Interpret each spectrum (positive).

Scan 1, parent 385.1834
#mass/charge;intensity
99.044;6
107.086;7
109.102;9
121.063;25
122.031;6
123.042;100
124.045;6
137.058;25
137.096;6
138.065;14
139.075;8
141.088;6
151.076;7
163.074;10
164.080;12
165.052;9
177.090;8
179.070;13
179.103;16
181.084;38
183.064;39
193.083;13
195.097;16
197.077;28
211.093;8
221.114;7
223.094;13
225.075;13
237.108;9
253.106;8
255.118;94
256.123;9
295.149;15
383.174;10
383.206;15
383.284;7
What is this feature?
Tentative composition C17H30NaO8+. RT 9.4 min.
Peak assignments: m/z 99.044 C5H7O2+; m/z 107.086 C8H11+; m/z 109.102 C8H13+; m/z 137.096 C9H13O+; m/z 139.075 C8H11O2+; m/z 141.088 C6H14NaO2+; m/z 151.076 C9H11O2+; m/z 163.074 C10H11O2+; m/z 165.052 C7H10NaO3+; m/z 211.093 C9H16NaO4+; m/z 221.114 C11H18NaO3+; m/z 225.075 C9H14NaO5+; m/z 253.106 C11H18NaO5+

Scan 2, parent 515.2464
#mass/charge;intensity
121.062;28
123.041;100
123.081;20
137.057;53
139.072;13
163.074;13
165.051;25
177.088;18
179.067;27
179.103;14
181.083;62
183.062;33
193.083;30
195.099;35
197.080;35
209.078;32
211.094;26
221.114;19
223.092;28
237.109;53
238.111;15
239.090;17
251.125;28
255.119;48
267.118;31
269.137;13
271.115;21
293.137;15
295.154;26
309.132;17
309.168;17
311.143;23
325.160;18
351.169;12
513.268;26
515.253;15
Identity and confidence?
Likely formula C23H40O11 ([M+Na]+, ion C23H40NaO11+). This scan alone may not settle the call. RT 9.8 min.
Peak assignments: m/z 123.081 C8H11O+; m/z 163.074 C8H12NaO2+; m/z 177.088 C9H14NaO2+; m/z 211.094 C9H16NaO4+; m/z 221.114 C11H18NaO3+; m/z 251.125 C12H20NaO4+; m/z 271.115 C11H20NaO6+; m/z 293.137 C14H22NaO5+; m/z 309.132 C14H22NaO6+; m/z 325.160 C15H26NaO6+

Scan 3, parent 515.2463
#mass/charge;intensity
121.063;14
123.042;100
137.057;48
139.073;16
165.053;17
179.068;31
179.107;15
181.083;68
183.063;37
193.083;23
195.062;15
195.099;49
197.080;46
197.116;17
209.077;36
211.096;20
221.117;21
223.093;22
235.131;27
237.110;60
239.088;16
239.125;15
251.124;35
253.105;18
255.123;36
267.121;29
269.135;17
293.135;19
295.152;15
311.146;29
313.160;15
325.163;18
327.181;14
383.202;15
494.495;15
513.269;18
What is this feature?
Tentative composition C23H40NaO11+. This scan alone may not settle the call. RT 10.3 min.
Peak assignments: m/z 139.073 C6H12NaO2+; m/z 165.053 C7H10NaO3+; m/z 179.107 C11H15O2+; m/z 195.062 C8H12NaO4+; m/z 221.117 C13H17O3+; m/z 239.125 C11H20NaO4+; m/z 251.124 C12H20NaO4+; m/z 253.105 C11H18NaO5+; m/z 269.135 C12H22NaO5+; m/z 293.135 C14H22NaO5+; m/z 311.146 C14H24NaO6+; m/z 313.160 C14H26NaO6+; m/z 327.181 C17H27O6+; m/z 383.202 C18H32NaO7+

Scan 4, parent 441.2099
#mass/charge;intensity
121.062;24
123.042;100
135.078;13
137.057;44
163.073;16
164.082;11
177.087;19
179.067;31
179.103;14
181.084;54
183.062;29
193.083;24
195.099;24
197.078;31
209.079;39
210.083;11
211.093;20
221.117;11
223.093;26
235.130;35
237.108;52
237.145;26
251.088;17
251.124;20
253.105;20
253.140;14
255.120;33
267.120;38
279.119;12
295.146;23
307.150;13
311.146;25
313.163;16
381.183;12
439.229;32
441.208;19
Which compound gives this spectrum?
Likely formula C20H34O9 ([M+Na]+, ion C20H34NaO9+). This scan alone may not settle the call. RT 10.5 min.
Peak assignments: m/z 135.078 C7H12NaO+; m/z 163.073 C8H12NaO2+; m/z 179.103 C9H16NaO2+; m/z 211.093 C9H16NaO4+; m/z 221.117 C13H17O3+; m/z 237.145 C12H22NaO3+; m/z 251.088 C11H16NaO5+; m/z 251.124 C12H20NaO4+; m/z 253.140 C12H22NaO4+; m/z 279.119 C13H20NaO5+; m/z 307.150 C15H24NaO5+; m/z 311.146 C14H24NaO6+; m/z 441.208 C20H34NaO9+ (precursor)

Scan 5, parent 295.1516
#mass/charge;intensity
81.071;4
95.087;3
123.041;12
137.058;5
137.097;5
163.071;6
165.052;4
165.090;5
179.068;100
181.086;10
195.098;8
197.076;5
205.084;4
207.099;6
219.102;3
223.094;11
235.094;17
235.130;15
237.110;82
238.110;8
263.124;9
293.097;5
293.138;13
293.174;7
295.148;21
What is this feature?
Tentative composition C14H24NaO5+. RT 10.5 min.
Ranked candidates for C14H24O5 [M+Na]+: 1,2-bis[(4S)-2,2-dimethyl-1,3-dioxolan-4-yl]but-3-en-2-ol, C=CC(O)(CC1COC(C)(C)O1)C1COC(C)(C)O1 (16%); none of these (84%)
Peak assignments: m/z 137.097 C9H13O+; m/z 205.084 C10H14NaO3+; m/z 207.099 C10H16NaO3+; m/z 235.094 C11H16NaO4+; m/z 263.124 C13H20NaO4+

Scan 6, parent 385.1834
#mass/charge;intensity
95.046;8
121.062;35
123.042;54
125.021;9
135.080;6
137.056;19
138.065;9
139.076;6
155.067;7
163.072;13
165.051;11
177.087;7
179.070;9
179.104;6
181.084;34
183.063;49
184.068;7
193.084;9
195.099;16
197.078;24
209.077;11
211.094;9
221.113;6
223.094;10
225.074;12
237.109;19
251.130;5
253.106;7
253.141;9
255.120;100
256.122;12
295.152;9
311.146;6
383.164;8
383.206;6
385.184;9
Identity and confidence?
Tentative composition C17H30NaO8+. RT 10.5 min.
Peak assignments: m/z 95.046 C4H8NaO+; m/z 125.021 C4H6NaO3+; m/z 135.080 C9H11O+; m/z 139.076 C8H11O2+; m/z 155.067 C6H12NaO3+; m/z 165.051 C7H10NaO3+; m/z 179.104 C9H16NaO2+; m/z 211.094 C9H16NaO4+; m/z 225.074 C9H14NaO5+; m/z 251.130 C14H19O4+; m/z 253.106 C11H18NaO5+; m/z 253.141 C12H22NaO4+; m/z 311.146 C14H24NaO6+; m/z 385.184 C17H30NaO8+ (precursor)

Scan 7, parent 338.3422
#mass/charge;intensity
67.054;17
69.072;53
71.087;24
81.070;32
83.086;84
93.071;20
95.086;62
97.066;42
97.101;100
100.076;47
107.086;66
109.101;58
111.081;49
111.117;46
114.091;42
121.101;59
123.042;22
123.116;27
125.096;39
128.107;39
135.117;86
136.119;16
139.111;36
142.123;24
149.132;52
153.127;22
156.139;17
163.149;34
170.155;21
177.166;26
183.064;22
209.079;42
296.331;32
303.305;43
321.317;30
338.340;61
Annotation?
Likely formula C22H43NO ([M+H]+, ion C22H44NO+). Likely class: Fatty Acyls. RT 10.2 min.
Peak assignments: m/z 67.054 C5H7+; m/z 71.087 C5H11+; m/z 81.070 C6H9+; m/z 83.086 C6H11+; m/z 93.071 C7H9+; m/z 95.086 C7H11+; m/z 97.066 C6H9O+; m/z 97.101 C7H13+; m/z 100.076 C5H10NO+; m/z 107.086 C8H11+; m/z 109.101 C8H13+; m/z 111.081 C7H11O+; m/z 111.117 C8H15+; m/z 114.091 C6H12NO+; m/z 121.101 C9H13+; m/z 123.116 C9H15+; m/z 125.096 C8H13O+; m/z 128.107 C7H14NO+; m/z 135.117 C10H15+; m/z 139.111 C9H15O+; m/z 142.123 C8H16NO+; m/z 149.132 C11H17+; m/z 153.127 C10H17O+; m/z 156.139 C9H18NO+; m/z 163.149 C12H19+; m/z 170.155 C10H20NO+; m/z 296.331 C20H42N+; m/z 303.305 C22H39+; m/z 321.317 C22H41O+; m/z 338.340 C22H44NO+ (precursor)

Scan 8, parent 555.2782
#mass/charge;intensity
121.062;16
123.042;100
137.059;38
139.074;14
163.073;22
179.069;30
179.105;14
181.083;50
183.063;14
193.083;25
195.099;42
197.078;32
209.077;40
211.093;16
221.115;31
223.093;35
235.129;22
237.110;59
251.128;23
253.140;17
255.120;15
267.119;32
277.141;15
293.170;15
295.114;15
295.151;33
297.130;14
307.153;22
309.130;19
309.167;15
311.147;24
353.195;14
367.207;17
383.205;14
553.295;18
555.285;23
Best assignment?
Ranked ion formulas (unconfirmed): C26H44NaO11+, score 0.13. RT 10.2 min.

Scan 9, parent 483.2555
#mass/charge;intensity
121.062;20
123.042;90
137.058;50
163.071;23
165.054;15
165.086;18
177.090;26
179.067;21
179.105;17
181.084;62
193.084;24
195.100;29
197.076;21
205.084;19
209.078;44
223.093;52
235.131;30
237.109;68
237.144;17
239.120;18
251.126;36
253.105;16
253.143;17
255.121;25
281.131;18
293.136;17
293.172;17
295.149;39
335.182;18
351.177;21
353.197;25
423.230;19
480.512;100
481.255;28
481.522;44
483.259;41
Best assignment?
Tentative composition C23H40NaO9+. This scan alone may not settle the call. RT 10.3 min.
Peak assignments: m/z 165.054 C9H9O3+; m/z 179.105 C9H16NaO2+; m/z 205.084 C10H14NaO3+; m/z 251.126 C12H20NaO4+; m/z 253.105 C11H18NaO5+; m/z 293.136 C14H22NaO5+; m/z 293.172 C15H26NaO4+; m/z 335.182 C17H28NaO5+; m/z 351.177 C17H28NaO6+; m/z 353.197 C19H29O6+; m/z 483.259 C23H40NaO9+ (precursor)

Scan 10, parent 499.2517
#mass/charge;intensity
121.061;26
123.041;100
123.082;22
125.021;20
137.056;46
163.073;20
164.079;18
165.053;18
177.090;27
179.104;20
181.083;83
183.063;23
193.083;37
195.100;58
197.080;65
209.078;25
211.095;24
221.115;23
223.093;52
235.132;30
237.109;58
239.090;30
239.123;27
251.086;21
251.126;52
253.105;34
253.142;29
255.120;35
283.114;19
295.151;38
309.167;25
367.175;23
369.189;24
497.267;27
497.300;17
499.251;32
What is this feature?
Tentative composition C23H40NaO10+. RT 10.3 min.
Peak assignments: m/z 125.021 C4H6NaO3+; m/z 163.073 C8H12NaO2+; m/z 165.053 C7H10NaO3+; m/z 177.090 C11H13O2+; m/z 179.104 C9H16NaO2+; m/z 221.115 C11H18NaO3+; m/z 251.126 C12H20NaO4+; m/z 253.105 C11H18NaO5+; m/z 283.114 C12H20NaO6+; m/z 309.167 C15H26NaO5+; m/z 367.175 C17H28NaO7+; m/z 499.251 C23H40NaO10+ (precursor)

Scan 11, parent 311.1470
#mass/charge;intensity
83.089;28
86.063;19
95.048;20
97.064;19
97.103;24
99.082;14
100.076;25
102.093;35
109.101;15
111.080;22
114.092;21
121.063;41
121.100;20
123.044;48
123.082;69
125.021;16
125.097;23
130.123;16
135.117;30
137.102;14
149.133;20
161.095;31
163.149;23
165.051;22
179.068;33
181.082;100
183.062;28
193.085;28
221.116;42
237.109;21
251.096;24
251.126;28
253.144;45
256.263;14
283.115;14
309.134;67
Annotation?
Tentative composition C14H24NaO6+. This scan alone may not settle the call. RT 9.3 min.
Peak assignments: m/z 97.064 C6H9O+; m/z 99.082 C6H11O+; m/z 109.101 C8H13+; m/z 111.080 C7H11O+; m/z 123.082 C8H11O+; m/z 125.021 C4H6NaO3+; m/z 125.097 C8H13O+; m/z 135.117 C10H15+; m/z 149.133 C11H17+; m/z 161.095 C9H14NaO+; m/z 163.149 C12H19+; m/z 251.126 C12H20NaO4+; m/z 253.144 C14H21O4+; m/z 283.115 C12H20NaO6+

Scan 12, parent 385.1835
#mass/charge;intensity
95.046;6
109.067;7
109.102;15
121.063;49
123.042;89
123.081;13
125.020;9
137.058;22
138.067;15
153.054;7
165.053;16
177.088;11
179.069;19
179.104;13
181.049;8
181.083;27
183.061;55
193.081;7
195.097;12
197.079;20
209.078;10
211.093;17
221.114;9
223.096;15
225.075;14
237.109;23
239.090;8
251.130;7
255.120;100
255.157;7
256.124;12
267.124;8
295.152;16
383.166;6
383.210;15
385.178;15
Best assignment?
Tentative composition C17H30NaO8+. RT 9.9 min.
Peak assignments: m/z 95.046 C4H8NaO+; m/z 109.102 C8H13+; m/z 123.081 C8H11O+; m/z 125.020 C4H6NaO3+; m/z 153.054 C8H9O3+; m/z 177.088 C9H14NaO2+; m/z 179.104 C9H16NaO2+; m/z 181.049 C9H9O4+; m/z 211.093 C9H16NaO4+; m/z 221.114 C11H18NaO3+; m/z 225.075 C9H14NaO5+; m/z 239.090 C10H16NaO5+

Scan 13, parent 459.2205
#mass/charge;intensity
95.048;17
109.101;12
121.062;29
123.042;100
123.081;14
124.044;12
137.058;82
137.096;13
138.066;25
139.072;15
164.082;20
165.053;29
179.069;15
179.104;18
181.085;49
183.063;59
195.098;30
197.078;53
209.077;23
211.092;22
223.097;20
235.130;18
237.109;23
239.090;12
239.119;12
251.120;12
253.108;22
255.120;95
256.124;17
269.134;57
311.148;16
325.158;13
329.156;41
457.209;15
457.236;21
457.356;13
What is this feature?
Tentative composition C20H36NaO10+. This ion alone may not settle the call. RT 10.1 min.
Peak assignments: m/z 95.048 C4H8NaO+; m/z 109.101 C8H13+; m/z 123.081 C8H11O+; m/z 137.096 C9H13O+; m/z 139.072 C6H12NaO2+; m/z 165.053 C7H10NaO3+; m/z 179.104 C9H16NaO2+; m/z 239.090 C10H16NaO5+; m/z 269.134 C12H22NaO5+; m/z 311.148 C14H24NaO6+; m/z 329.156 C14H26NaO7+

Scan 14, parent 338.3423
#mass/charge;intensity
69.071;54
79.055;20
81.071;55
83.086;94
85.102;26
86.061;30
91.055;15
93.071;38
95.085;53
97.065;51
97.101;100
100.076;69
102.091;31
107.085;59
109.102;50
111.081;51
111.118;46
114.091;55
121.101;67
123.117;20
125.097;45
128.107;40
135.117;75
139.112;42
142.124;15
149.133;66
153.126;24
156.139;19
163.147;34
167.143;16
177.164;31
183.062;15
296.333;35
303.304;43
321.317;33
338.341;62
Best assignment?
Likely formula C22H43NO ([M+H]+, ion C22H44NO+). Likely class: Fatty Acyls. RT 9.7 min.
Peak assignments: m/z 69.071 C5H9+; m/z 79.055 C6H7+; m/z 81.071 C6H9+; m/z 83.086 C6H11+; m/z 85.102 C6H13+; m/z 86.061 C4H8NO+; m/z 91.055 C7H7+; m/z 95.085 C7H11+; m/z 97.065 C6H9O+; m/z 97.101 C7H13+; m/z 100.076 C5H10NO+; m/z 102.091 C5H12NO+; m/z 107.085 C8H11+; m/z 109.102 C8H13+; m/z 111.081 C7H11O+; m/z 111.118 C8H15+; m/z 114.091 C6H12NO+; m/z 121.101 C9H13+; m/z 123.117 C9H15+; m/z 125.097 C8H13O+; m/z 128.107 C7H14NO+; m/z 135.117 C10H15+; m/z 139.112 C9H15O+; m/z 142.124 C8H16NO+; m/z 149.133 C11H17+; m/z 156.139 C9H18NO+; m/z 163.147 C12H19+; m/z 167.143 C11H19O+; m/z 177.164 C13H21+; m/z 296.333 C20H42N+; m/z 303.304 C22H39+; m/z 321.317 C22H41O+; m/z 338.341 C22H44NO+ (precursor)

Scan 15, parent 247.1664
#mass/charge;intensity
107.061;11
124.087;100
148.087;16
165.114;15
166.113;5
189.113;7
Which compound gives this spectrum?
Tentative composition C12H19N6+. RT 10.5 min.
Peak assignments: m/z 107.061 C6H7N2+; m/z 124.087 C6H10N3+; m/z 148.087 C8H10N3+; m/z 165.114 C8H13N4+; m/z 189.113 C10H13N4+

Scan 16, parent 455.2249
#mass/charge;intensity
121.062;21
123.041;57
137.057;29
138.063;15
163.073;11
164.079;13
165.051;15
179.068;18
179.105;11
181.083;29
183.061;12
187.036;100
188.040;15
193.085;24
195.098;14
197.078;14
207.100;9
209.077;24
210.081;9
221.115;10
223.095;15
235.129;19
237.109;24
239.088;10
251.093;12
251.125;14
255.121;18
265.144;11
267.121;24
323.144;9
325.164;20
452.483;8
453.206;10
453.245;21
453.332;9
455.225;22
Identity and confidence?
Likely formula C21H36O9 ([M+Na]+, ion C21H36NaO9+). RT 10.0 min.
Peak assignments: m/z 163.073 C8H12NaO2+; m/z 165.051 C7H10NaO3+; m/z 179.105 C9H16NaO2+; m/z 207.100 C10H16NaO3+; m/z 221.115 C11H18NaO3+; m/z 239.088 C10H16NaO5+; m/z 251.125 C12H20NaO4+; m/z 265.144 C15H21O4+; m/z 323.144 C15H24NaO6+; m/z 455.225 C21H36NaO9+ (precursor)

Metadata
Species: Ceratotherium simum simum
Instrument: maXis
Preparation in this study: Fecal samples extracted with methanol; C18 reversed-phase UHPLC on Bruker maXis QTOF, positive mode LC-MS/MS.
Sample metadata: extract: methanol; method: C18 UHPLC, Bruker maXis QTOF, positive mode; material: feces
Study: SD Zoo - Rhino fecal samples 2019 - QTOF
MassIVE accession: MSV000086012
